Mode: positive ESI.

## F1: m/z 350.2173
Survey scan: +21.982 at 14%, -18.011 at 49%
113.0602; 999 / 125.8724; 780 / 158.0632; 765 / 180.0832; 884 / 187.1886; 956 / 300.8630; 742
Ion formula C16H32NO7+; adduct and structure open. A better scan would help confirm this. Some main peaks are unassigned, so the spectrum may be mixed. Retention 6.1 min. Energy setting: 30.

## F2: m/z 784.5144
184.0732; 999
A weak lead: PC 34:5;O2, C42H74NO10P, [M+H]+. Confidence 0.62. The spectrum may be mixed. Retention 6.1 min. Energy setting: 30.
Fragment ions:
- 184.0732: C5H15NO4P+

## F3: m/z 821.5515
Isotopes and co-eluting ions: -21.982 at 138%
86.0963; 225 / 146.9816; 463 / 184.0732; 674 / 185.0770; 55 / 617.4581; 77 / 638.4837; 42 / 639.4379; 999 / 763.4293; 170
A weak lead: PC 38:7;O, C46H78NO9P, [M+H]+. The selected precursor is its M+1 isotope peak. Confidence 0.62. Retention 6.1 min. Energy setting: 30.

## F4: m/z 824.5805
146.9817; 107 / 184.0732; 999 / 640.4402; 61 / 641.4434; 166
Probably PC 38:5;O, C46H82NO9P, as [M+H]+. Confidence 0.82. The spectrum may be mixed. Retention 6.1 min. Energy setting: 30.
Fragment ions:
- 184.0732: C5H15NO4P+

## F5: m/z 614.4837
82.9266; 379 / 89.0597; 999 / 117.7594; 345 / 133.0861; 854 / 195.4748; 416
Tentatively CCCCCCCCCCCCCOCCOCCOCCOCCOCCOCCOCCOCCOCCO or a related isomer (C31H64O10, [M+NH4]+). Confidence 0.51. Retention 6.1 min. Energy setting: 30.
Fragment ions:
- 89.0597: C4H9O2+
- 133.0861: C6H13O3+
Structure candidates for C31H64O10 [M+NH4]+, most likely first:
- CCCCCCCCCCCCCOCCOCCOCCOCCOCCOCCOCCOCCOCCO: 28%
- CCCCCCCOCCOCCOCCOCCOCCOCCOCCOCCOCCOCCCCCC: 3%
- not listed: 69%

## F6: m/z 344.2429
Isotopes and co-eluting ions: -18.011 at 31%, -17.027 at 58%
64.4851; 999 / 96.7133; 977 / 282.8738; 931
Tentative composition C18H34NO5+. A better scan would help confirm this. Some main peaks are unassigned, so the spectrum may be mixed. Retention 6.1 min. Energy setting: 30.

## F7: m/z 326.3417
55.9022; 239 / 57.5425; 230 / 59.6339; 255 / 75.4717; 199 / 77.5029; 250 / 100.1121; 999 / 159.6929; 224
Ion formula C21H44NO+; adduct and structure open. A better scan would help confirm this. Some main peaks are unassigned, so the spectrum may be mixed. Retention 6.1 min. Energy setting: 30.

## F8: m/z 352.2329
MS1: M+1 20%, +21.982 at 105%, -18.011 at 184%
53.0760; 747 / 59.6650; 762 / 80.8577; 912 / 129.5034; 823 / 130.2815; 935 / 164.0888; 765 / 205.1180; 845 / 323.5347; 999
Tentative composition C16H34NO7+. Another ion of the same compound would help confirm this. Some main peaks are unassigned, so the spectrum may be mixed. Retention 6.1 min. Energy setting: 30.

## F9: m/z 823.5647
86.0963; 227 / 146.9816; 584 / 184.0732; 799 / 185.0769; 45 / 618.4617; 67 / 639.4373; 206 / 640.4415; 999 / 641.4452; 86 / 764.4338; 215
Tentative composition C46H81NO9P+. The selected precursor is its M+1 isotope peak. The spectrum may be mixed. Retention 6.1 min. Energy setting: 30.

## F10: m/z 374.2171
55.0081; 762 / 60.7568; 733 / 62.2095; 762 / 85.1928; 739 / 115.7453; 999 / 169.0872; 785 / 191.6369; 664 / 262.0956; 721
Tentative composition C18H32NO7+. A better scan would help confirm this. Some main peaks are unassigned, so the spectrum may be mixed. The spectrum may be mixed. Retention 6.1 min. Energy setting: 30.

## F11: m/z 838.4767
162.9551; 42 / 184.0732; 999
Probably PC 38:9, C46H74NO8P, as [M+K]+. Another ion of the same compound would help confirm this. Confidence 0.75. The spectrum may be mixed. Retention 6.1 min. Energy setting: 30.
Fragment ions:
- 162.9551: C2H5KO4P+

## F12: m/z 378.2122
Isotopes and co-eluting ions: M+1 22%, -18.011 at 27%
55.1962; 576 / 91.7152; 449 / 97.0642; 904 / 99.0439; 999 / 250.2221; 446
C17H32NO8+; most likely C17H28O8 as [M+NH4]+. No structure assigned. A better scan would help confirm this. Confidence 0.86. Retention 6.1 min. Energy setting: 30.
Fragment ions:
- 97.0642: C6H9O+
- 99.0439: C5H7O2+
Structure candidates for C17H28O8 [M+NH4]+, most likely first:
- C(OCC(COCC1CO1)(COCC1CO1)COCC1CO1)C1CO1: 34%
- CCC(=O)OCC(COC(=O)CC)(COC(=O)CC)COC(=O)CC: 5%
- not listed: 61%

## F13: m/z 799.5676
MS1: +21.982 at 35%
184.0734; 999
Probably PC 36:4;O, C44H80NO9P, as [M+H]+. The selected precursor is its M+1 isotope peak. Confidence 0.86. Retention 6.1 min. Energy setting: 30.

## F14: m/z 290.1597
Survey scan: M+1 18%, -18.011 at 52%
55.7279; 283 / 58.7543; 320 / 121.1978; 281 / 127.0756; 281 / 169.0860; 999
C13H24NO6+; most likely C13H20O6 as [M+NH4]+. No structure assigned. A better scan would help confirm this. Confidence 0.88. Retention 6.1 min. Energy setting: 30.
Fragment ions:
- 127.0756: C7H11O2+ loss of C6H13NO4
- 169.0860: C9H13O3+ loss of C4H11NO3

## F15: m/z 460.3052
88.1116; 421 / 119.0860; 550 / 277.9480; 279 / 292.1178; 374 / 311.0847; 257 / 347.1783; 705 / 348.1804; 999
Tentative composition C28H44O3P+. The selected precursor is its M+1 isotope peak. The spectrum may be mixed. Retention 6.1 min. Energy setting: 30.

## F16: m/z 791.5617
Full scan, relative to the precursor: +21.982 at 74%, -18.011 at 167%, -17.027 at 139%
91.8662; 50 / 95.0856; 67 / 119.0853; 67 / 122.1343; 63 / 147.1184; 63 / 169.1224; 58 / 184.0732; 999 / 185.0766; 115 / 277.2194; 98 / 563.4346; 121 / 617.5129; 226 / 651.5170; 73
A weak lead: PC 34:2;O2, C42H80NO10P, [M+H]+. The selected precursor is its M+1 isotope peak. Confidence 0.67. Retention 6.1 min. Energy setting: 30.

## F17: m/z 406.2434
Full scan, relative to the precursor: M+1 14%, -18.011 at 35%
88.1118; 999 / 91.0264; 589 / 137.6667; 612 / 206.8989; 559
Tentative composition C19H36NO8+. A better scan would help confirm this. Confidence 0.82. Retention 6.1 min. Energy setting: 30.
Fragment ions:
- 88.1118: C5H14N+

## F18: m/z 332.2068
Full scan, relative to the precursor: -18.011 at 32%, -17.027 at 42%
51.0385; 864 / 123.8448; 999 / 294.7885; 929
Tentative composition C16H30NO6+. A better scan would help confirm this. Some main peaks are unassigned, so the spectrum may be mixed. Retention 6.1 min. Energy setting: 30.

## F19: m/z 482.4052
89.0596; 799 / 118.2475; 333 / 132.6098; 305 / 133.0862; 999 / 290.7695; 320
C25H56NO7+; most likely C25H52O7 as [M+NH4]+. No structure assigned. Likely class: Organooxygen compounds. A better scan would help confirm this. Confidence 0.92. The spectrum may be mixed. Retention 6.1 min. Energy setting: 30.
Structure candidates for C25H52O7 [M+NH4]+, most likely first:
- CCCCCCCCCCCCCOCCOCCOCCOCCOCCOCCO: 30%
- CCCCCCCCCCCC(C)OCCOCCOCCOCCOCCOCCO (in silico): 4%
- CC(C)CCCCCCCCCCOCCOCCOCCOCCOCCOCCO: 3%
- not listed: 63%

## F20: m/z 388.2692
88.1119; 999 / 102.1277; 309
Tentative composition C20H38NO6+. A better scan would help confirm this. Confidence 0.77. The spectrum may be mixed. Retention 6.1 min. Energy setting: 30.
Fragment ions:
- 88.1119: C5H14N+
- 102.1277: C6H16N+

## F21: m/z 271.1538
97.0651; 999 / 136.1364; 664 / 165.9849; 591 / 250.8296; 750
Tentative composition C14H23O5+. Another ion of the same compound would help confirm this. Some main peaks are unassigned, so the spectrum may be mixed. The spectrum may be mixed. Retention 6.1 min. Energy setting: 30.

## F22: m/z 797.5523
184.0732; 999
Probably PC 36:5;O, C44H78NO9P, as [M+H]+. The selected precursor is its M+1 isotope peak. Confidence 0.87. Retention 6.1 min. Energy setting: 30.

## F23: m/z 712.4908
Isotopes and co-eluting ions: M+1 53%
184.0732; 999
Tentative composition C39H71NO8P+. Retention 6.1 min. Energy setting: 30.
Fragment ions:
- 184.0732: C5H15NO4P+

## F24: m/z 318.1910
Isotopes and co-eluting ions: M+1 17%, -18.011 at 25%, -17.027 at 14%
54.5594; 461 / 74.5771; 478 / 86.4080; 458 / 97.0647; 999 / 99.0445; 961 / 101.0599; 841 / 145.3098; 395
Ion formula C15H28NO6+; adduct and structure open. Confidence 0.97. Retention 6.1 min. Energy setting: 30.
Fragment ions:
- 97.0647: C6H9O+
- 99.0445: C5H7O2+
- 101.0599: C5H9O2+

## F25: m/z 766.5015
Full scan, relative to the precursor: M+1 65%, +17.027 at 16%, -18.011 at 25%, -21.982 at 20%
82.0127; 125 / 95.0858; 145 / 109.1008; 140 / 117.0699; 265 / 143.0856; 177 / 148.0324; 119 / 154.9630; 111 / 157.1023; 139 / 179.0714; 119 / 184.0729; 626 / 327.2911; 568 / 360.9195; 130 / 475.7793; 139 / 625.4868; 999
Tentative composition C42H73NO9P+. Confidence 0.75. Retention 6.1 min. Energy setting: 30.
Fragment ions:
- 95.0858: C7H11+
- 109.1008: C8H13+
- 117.0699: C9H9+
- 143.0856: C11H11+
- 184.0729: C5H15NO4P+
- 327.2911: C23H37N+•

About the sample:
Sample origin: Caenorhabditis elegans
Mass spectrometer: Thermo Orbitrap ID-X Tribrid
This injection: time: day 1 adult; genotype: wild type; method: positive mode lipidomics, C18; material: whole worms (day 1 adults); medium: NGM plates with OP50, 51 mM NaCl; chromatography: Reversed phase; Thermo Accucore Vanquish C18+ UHPLC (100 x 2.1mm, 1.5um)
Project: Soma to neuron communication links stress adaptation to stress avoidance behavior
